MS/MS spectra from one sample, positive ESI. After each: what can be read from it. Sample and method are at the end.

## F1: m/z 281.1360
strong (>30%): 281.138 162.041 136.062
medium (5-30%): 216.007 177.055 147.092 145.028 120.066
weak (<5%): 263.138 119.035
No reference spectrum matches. Formula candidates: C11H17N6O3+ (83% of fragment height). Small ions: 147.092 C9H11N2+, 120.066 C4H10NO3+. The spectrum may be mixed. Elutes at 5.2 min. Energy setting: 40.

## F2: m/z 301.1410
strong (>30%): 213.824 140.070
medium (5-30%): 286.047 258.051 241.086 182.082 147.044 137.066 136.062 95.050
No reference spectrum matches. Formula: undetermined. Small ions: 136.062 C5H6N5+, 95.050 C6H7O+. Often a marker: 136.062 (protonated adenine); isomers are possible. The spectrum may be mixed. Elutes at 5.2 min. Energy setting: 40.

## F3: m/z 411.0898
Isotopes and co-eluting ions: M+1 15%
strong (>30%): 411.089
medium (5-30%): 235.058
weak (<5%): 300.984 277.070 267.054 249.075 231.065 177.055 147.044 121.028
C16H20NaO11+; most likely C16H20O11 as [M+Na]+. No structure assigned. Confidence 0.80. Elutes at 5.2 min. Energy setting: 40.
Peak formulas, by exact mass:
  m/z 121.028 C7H5O2+
  m/z 147.044 C9H7O2+
  m/z 177.055 C10H9O3+
  m/z 231.065 C13H11O4+
  m/z 235.058 C10H12NaO5+
  m/z 249.075 C11H14NaO5+
  m/z 411.089 C16H20NaO11+ precursor

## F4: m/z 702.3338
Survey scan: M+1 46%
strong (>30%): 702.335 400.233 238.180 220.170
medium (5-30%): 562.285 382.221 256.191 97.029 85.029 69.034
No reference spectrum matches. Formula candidates: C33H52NO15+ (96% of fragment height). Assuming C33H52NO15+: main product ions: 400.233 C20H34NO7+, 256.191 C14H26NO3+, 238.180 C14H24NO2+, 220.170 C14H22NO+, 97.029 C5H5O2+, 85.029 C4H5O2+, 69.034 C4H5O+. Elutes at 5.2 min. Energy setting: 40.

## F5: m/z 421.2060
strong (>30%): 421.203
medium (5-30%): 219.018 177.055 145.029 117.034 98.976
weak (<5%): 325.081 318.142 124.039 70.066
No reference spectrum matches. Formula: undetermined. Small ions: 70.066 C4H8N+. Often a marker: 70.066 (proline immonium); isomers are possible. The spectrum may be mixed. Elutes at 5.2 min. Energy setting: 40.

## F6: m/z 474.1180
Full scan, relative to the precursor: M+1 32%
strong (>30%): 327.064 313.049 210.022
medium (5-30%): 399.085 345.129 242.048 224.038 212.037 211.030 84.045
C18H24N3O10S+; most likely C18H23N3O10S as [M+H]+. No structure assigned. Confidence 0.75. Elutes at 5.2 min. Energy setting: 40.
Peak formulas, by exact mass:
  m/z 84.045 C4H6NO+
  m/z 210.022 C9H8NO3S+
  m/z 313.049 C12H13N2O6S+
  m/z 327.064 C13H15N2O6S+
  m/z 345.129 C14H21N2O8+
  m/z 399.085 C16H19N2O8S+

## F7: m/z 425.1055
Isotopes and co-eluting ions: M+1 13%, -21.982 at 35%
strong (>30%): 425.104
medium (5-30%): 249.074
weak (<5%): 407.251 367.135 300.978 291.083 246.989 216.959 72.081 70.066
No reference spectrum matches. Formula: undetermined. Neutral losses: C6H8O6 to 249.074. Small ions: 72.081 C4H10N+, 70.066 C4H8N+. Often a marker: 70.066 (proline immonium); isomers are possible. Elutes at 5.2 min. Energy setting: 40.

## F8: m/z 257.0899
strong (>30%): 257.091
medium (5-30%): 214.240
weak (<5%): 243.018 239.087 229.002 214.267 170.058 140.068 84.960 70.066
The ion is C12H14N2NaO3+. This ion alone may not settle the call. The spectrum may be mixed. Elutes at 5.2 min. Energy setting: 40.

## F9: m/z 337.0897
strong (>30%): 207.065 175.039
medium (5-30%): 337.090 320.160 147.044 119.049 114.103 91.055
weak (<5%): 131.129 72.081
Tentative composition C14H18NaO8+. Confidence 0.63. The spectrum may be mixed. Elutes at 5.2 min. Energy setting: 40.
Peak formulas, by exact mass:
  m/z 91.055 C7H7+
  m/z 119.049 C8H7O+
  m/z 147.044 C9H7O2+
  m/z 175.039 C10H7O3+
  m/z 207.065 C11H11O4+
  m/z 337.090 C14H18NaO8+ precursor

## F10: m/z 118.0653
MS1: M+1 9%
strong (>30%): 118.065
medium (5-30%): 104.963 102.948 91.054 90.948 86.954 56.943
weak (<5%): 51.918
The ion is C8H8N+. A better scan would help confirm this. Elutes at 5.2 min. Energy setting: 40.

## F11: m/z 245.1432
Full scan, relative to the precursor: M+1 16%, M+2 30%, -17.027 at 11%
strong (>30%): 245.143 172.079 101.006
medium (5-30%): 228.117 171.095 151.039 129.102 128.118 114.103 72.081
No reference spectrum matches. Formula: undetermined. Neutral losses: NH3 to 228.117. Small ions: 128.118 C6H14N3+, 114.103 C5H12N3+, 72.081 C4H10N+. Elutes at 5.2 min. Energy setting: 40.

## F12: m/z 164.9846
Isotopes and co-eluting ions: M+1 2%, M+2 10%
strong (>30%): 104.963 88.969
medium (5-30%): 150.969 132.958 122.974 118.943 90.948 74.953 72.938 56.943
Likely inorganic or metal-containing ion. Confidence 0.80. Elutes at 5.2 min. Energy setting: 40.

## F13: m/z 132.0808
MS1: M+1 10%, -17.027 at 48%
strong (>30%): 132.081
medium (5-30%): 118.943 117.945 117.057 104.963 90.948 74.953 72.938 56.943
The ion is C9H10N+. Elutes at 5.2 min. Energy setting: 40.

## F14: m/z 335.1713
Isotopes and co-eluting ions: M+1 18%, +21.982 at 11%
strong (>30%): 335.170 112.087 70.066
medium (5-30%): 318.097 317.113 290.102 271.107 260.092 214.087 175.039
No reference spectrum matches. Formula candidates: C16H23N4O4+ (79% of fragment height). If right, neutral C16H22N4O4, [M+H]+. Assuming C16H23N4O4+: assigned ions: 271.107 C15H15N2O3+, 260.092 C14H14NO4+, 214.087 C13H12NO2+, 175.039 C10H7O3+, 112.087 C5H10N3+, 70.066 C4H8N+. Elutes at 5.2 min. Energy setting: 40.

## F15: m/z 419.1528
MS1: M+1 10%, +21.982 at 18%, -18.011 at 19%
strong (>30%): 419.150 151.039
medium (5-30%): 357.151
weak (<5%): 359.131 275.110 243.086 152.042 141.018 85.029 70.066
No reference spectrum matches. Formula: undetermined. Elutes at 5.2 min. Energy setting: 40.

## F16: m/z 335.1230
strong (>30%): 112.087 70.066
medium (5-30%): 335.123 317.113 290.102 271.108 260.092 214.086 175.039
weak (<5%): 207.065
Tentative composition C16H19N2O6+. Confidence 0.63. The spectrum may be mixed. Elutes at 5.2 min. Energy setting: 40.
Peak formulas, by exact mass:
  m/z 70.066 C4H8N+
  m/z 175.039 C10H7O3+
  m/z 207.065 C11H11O4+
  m/z 214.086 C13H12NO2+
  m/z 260.092 C14H14NO4+
  m/z 271.108 C15H15N2O3+
  m/z 290.102 C15H16NO5+
  m/z 317.113 C16H17N2O5+
  m/z 335.123 C16H19N2O6+ precursor

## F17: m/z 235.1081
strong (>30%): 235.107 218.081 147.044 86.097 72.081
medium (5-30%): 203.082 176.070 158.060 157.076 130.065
C12H15N2O3+; most likely C12H14N2O3 as [M+H]+. No structure assigned. Confidence 0.75. The spectrum may be mixed. Elutes at 5.2 min. Energy setting: 40.
Peak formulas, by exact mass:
  m/z 72.081 C4H10N+
  m/z 130.065 C9H8N+
  m/z 147.044 C9H7O2+
  m/z 157.076 C10H9N2+
  m/z 158.060 C10H8NO+
  m/z 176.070 C10H10NO2+
  m/z 203.082 C11H11N2O2+
  m/z 218.081 C12H12NO3+
  m/z 235.107 C12H15N2O3+ precursor

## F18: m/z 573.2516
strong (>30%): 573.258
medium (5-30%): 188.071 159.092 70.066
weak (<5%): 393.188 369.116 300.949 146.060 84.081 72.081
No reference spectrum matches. Formula candidates: C23H37N6O11+ (95% of fragment height). Neutral losses: C6H12O6 to 393.188. Small ions: 159.092 C10H11N2+, 84.081 C5H10N+, 72.081 C4H10N+, 70.066 C4H8N+. Often a marker: 159.092 (tryptophan immonium), 84.081 (lysine or pipecolate immonium), 70.066 (proline immonium); isomers are possible. Elutes at 5.2 min. Energy setting: 40.

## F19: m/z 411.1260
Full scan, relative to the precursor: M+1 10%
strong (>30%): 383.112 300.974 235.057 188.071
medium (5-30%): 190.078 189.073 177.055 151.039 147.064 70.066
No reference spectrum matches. Formula: undetermined. Small ions: 70.066 C4H8N+. Often a marker: 70.066 (proline immonium); isomers are possible. Elutes at 5.2 min. Energy setting: 40.

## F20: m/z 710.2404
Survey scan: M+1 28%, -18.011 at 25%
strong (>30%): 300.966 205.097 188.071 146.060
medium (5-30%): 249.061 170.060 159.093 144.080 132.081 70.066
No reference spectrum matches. Formula: undetermined. Small ions: 159.093 C10H11N2+, 132.081 C9H10N+, 70.066 C4H8N+. Elutes at 5.2 min. Energy setting: 40.

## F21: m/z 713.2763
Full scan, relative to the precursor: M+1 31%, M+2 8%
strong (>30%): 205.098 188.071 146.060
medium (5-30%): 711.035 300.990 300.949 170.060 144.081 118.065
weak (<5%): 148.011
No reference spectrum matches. Formula: undetermined. Small ions: 144.081 C10H10N+, 118.065 C8H8N+. Elutes at 5.2 min. Energy setting: 40.

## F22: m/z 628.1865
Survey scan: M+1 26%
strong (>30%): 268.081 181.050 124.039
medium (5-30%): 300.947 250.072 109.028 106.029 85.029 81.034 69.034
C27H34NO16+; most likely C27H33NO16 as [M+H]+. No structure assigned. Confidence 0.86. Elutes at 5.2 min. Energy setting: 40.
Peak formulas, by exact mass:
  m/z 69.034 C4H5O+
  m/z 81.034 C5H5O+
  m/z 85.029 C4H5O2+
  m/z 106.029 C6H4NO+
  m/z 109.028 C6H5O2+
  m/z 124.039 C6H6NO2+
  m/z 181.050 C9H9O4+
  m/z 250.072 C12H12NO5+
  m/z 268.081 C12H14NO6+

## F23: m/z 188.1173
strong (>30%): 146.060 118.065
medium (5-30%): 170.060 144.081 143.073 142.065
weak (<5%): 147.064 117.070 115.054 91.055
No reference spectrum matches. Formula: undetermined. Small ions: 144.081 C10H10N+, 142.065 C10H8N+, 118.065 C8H8N+. The spectrum may be mixed. Elutes at 5.2 min. Energy setting: 40.

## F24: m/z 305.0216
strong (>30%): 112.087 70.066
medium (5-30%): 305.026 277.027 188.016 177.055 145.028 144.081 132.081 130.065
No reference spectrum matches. Formula: undetermined. Small ions: 130.065 C9H8N+, 70.066 C4H8N+. Often a marker: 70.066 (proline immonium); isomers are possible. The spectrum may be mixed. Elutes at 5.2 min. Energy setting: 40.

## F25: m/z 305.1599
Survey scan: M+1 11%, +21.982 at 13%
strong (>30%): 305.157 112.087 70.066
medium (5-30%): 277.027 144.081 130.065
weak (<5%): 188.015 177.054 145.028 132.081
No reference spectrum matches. Formula candidates: C15H21N4O3+ (72% of fragment height). Small ions: 144.081 C10H10N+, 132.081 C9H10N+, 130.065 C9H8N+, 112.087 C5H10N3+, 70.066 C4H8N+. Often a marker: 70.066 (proline immonium); isomers are possible. Elutes at 5.2 min. Energy setting: 40.

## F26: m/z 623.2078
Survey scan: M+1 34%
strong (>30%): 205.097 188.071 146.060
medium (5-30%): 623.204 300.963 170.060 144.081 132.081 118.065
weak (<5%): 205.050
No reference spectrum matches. Formula: undetermined. Small ions: 144.081 C10H10N+, 132.081 C9H10N+, 118.065 C8H8N+. Elutes at 5.2 min. Energy setting: 40.

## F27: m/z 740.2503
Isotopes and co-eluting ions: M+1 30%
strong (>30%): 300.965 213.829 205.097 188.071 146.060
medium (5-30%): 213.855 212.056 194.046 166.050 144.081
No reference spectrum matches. Formula: undetermined. Small ions: 144.081 C10H10N+. Elutes at 5.2 min. Energy setting: 40.

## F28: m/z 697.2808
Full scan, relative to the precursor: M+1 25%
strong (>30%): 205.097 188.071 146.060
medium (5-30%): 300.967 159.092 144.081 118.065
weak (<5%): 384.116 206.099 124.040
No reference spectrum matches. Formula candidates: C32H45N2O15+ (95% of fragment height). Assuming C32H45N2O15+: fragments: 300.967 C6H5O14+, 205.097 C11H13N2O2+, 188.071 C11H10NO2+, 159.092 C10H11N2+, 146.060 C9H8NO+, 144.081 C10H10N+, 124.040 C6H6NO2+, 118.065 C8H8N+. Elutes at 5.2 min. Energy setting: 40.

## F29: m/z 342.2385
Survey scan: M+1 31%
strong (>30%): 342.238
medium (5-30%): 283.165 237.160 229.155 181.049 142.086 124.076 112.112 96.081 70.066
Tentative composition C17H32N3O4+. Confidence 0.77. Elutes at 5.2 min. Energy setting: 40.
Peak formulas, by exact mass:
  m/z 70.066 C4H8N+
  m/z 96.081 C6H10N+
  m/z 112.112 C7H14N+
  m/z 124.076 C7H10NO+
  m/z 142.086 C7H12NO2+
  m/z 181.049 C9H9O4+
  m/z 229.155 C11H21N2O3+
  m/z 237.160 C13H21N2O2+
  m/z 283.165 C14H23N2O4+
  m/z 342.238 C17H32N3O4+ precursor

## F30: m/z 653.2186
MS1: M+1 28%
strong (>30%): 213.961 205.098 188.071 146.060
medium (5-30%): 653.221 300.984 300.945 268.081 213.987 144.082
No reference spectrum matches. Formula: undetermined. Small ions: 144.082 C10H10N+. Elutes at 5.2 min. Energy setting: 40.

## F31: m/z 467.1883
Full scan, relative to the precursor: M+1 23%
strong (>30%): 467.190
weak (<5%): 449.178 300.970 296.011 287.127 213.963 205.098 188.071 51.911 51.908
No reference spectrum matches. Formula: undetermined. Neutral losses: H2O to 449.178, C6H12O6 to 287.127. Elutes at 5.2 min. Energy setting: 40.

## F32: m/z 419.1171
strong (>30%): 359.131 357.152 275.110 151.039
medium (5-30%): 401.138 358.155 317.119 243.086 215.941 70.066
C17H23O12+; most likely C17H22O12 as [M+H]+. No structure assigned. The spectrum may be mixed. Elutes at 5.2 min. Energy setting: 40.

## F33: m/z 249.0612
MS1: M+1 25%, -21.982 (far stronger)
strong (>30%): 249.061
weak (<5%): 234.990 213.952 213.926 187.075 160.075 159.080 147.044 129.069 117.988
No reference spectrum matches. Formula: undetermined. Elutes at 5.2 min. Energy setting: 40.

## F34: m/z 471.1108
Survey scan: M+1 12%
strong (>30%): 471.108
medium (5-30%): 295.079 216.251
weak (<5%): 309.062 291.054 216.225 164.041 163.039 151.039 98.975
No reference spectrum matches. Formula: undetermined. Neutral losses: C6H8O6 to 295.079. Elutes at 5.2 min. Energy setting: 40.

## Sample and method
Sample origin: Triticum aestivum
MS platform: Thermo Q Exactive HF-X Orbitrap
Method: positive polarity, C18
Material: grain
Strain: Zhengmai 7698
Extract: 80% methanol
Run details: cultivar: ZM7698; chromatography: Reversed phase; Thermo Hypersil GOLD C18 (100 x 2.1mm, 1.9um)
Project: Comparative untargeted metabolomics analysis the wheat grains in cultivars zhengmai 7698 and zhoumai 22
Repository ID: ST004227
